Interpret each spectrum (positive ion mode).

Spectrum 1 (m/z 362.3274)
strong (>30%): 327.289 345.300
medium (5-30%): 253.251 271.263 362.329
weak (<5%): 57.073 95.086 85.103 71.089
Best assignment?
Neutral losses: NH3 to 345.300. Probably MG 17:0, C20H40O4, as [M+NH4]+. Confidence 0.83. RT = 3.2 min

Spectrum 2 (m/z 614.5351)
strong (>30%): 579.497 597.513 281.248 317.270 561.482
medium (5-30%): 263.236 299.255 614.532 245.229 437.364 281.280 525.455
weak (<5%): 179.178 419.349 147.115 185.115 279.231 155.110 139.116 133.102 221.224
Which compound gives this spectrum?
Neutral losses: NH3 to 597.513, H2O + NH3 to 579.497. Likely formula C36H68O6 ([M+NH4]+, ion C36H72NO6+). Confidence 0.88. RT = 3.2 min

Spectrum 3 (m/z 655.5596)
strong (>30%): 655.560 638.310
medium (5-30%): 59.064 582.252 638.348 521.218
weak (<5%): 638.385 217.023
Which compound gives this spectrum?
Ion formula C38H75N2O6+; adduct and structure open. This ion alone may not settle the call. RT = 3.2 min

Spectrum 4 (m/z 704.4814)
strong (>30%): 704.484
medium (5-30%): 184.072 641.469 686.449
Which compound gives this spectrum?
Tentatively the lipid PS O-31:2 (C37H70NO9P, [M+H]+). A better scan would help confirm this. Confidence 0.66. RT = 3.2 min

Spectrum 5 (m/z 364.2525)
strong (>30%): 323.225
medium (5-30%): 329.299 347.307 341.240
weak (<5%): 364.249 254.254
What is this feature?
Candidate ion formulas, none certain: C18H38NO4S+ (37% of fragment height). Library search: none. RT = 3.2 min

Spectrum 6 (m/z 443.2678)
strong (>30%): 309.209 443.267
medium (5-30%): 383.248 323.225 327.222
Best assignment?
Neutral losses: C2H4O2 to 383.248. Candidate ion formulas, none certain: C29H35N2O2+ (94% of fragment height). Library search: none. RT = 3.2 min

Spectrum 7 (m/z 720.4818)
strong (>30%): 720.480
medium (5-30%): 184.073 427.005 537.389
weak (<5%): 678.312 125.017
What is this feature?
Likely formula C37H70NO10P ([M+H]+, ion C37H71NO10P+). RT = 3.2 min

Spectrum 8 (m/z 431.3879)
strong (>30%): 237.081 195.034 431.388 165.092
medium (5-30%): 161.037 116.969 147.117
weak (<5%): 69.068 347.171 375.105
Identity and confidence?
Best ion formula, uncertain: C29H51O2+. RT = 3.2 min

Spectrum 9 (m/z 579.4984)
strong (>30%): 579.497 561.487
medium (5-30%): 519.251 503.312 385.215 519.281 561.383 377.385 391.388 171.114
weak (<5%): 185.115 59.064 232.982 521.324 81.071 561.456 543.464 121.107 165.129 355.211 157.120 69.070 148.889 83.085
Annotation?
Neutral losses: H2O to 561.487. Best ion formula, uncertain: C36H67O5+. RT = 3.2 min

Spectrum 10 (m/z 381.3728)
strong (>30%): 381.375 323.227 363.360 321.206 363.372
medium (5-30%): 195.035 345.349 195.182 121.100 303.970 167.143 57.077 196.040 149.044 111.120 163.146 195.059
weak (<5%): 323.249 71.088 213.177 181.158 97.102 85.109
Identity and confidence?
Best ion formula, uncertain: C25H49O2+. A better scan would help confirm this. RT = 3.3 min

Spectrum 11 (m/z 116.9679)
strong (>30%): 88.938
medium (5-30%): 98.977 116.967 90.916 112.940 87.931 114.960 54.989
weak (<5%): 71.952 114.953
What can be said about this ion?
Reads as inorganic or metal-containing ion. Confidence 0.80. RT = 3.4 min

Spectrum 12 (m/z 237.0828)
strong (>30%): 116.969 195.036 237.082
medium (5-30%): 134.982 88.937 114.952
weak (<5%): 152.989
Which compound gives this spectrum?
Likely calcium adduct ion: CaC8H21O3S+. Confidence 0.93. RT = 3.4 min

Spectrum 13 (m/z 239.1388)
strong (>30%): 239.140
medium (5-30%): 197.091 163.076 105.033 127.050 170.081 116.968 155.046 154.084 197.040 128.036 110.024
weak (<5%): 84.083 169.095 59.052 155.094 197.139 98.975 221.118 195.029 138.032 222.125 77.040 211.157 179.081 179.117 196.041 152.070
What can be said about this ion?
Low-mass fragments fit 127.050 C5H7N2O2+, 110.024 C5H4NO2+, 77.040 C6H5+. No confident formula. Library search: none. RT = 3.6 min

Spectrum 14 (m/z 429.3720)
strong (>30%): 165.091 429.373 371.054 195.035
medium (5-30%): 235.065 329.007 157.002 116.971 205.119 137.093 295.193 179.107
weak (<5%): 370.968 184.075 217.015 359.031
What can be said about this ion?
Best ion formula, uncertain: C29H49O2+. A better scan would help confirm this. RT = 3.6 min

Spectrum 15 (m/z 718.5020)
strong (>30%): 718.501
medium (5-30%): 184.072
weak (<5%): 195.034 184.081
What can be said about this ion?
Best ion formula, uncertain: C38H73NO9P+. A better scan would help confirm this. RT = 3.6 min

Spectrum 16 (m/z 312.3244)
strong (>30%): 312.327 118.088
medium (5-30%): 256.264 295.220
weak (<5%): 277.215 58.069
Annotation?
Neutral losses: C4H8 to 256.264. Best ion formula, uncertain: C20H42NO+. RT = 3.7 min

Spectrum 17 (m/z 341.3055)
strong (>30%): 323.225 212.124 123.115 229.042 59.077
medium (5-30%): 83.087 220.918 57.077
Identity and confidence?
Best ion formula, uncertain: C21H41O3+. A better scan would help confirm this. RT = 3.7 min

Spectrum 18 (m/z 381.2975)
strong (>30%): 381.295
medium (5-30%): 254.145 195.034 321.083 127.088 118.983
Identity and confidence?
Ion formula C21H42NaO4+; adduct and structure open. This ion alone may not settle the call. RT = 3.7 min

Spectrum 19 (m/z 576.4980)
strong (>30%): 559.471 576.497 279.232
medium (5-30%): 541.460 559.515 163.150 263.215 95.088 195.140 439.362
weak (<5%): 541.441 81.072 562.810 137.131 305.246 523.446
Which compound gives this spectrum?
Neutral losses: NH3 to 559.471, H2O + NH3 to 541.460. Likely formula C36H62O4 ([M+NH4]+, ion C36H66NO4+). A better scan would help confirm this. Confidence 0.71. RT = 3.9 min.
Ranked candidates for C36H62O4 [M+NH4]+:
7% CCCCCC1C=CC2C(C=CC(CCCCCCCC(=O)O)C2CCCCCCCC(=O)O)C1CCCCC
3% CCCCCC=CCC=CCC=CCC=CCCCC(=O)OCCCCCCCCCCCCCCCC(=O)O
90% other

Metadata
Organism listed for the study: Homo sapiens/Rattus norvegicus
Run details: method: QTOF positive mode
Title: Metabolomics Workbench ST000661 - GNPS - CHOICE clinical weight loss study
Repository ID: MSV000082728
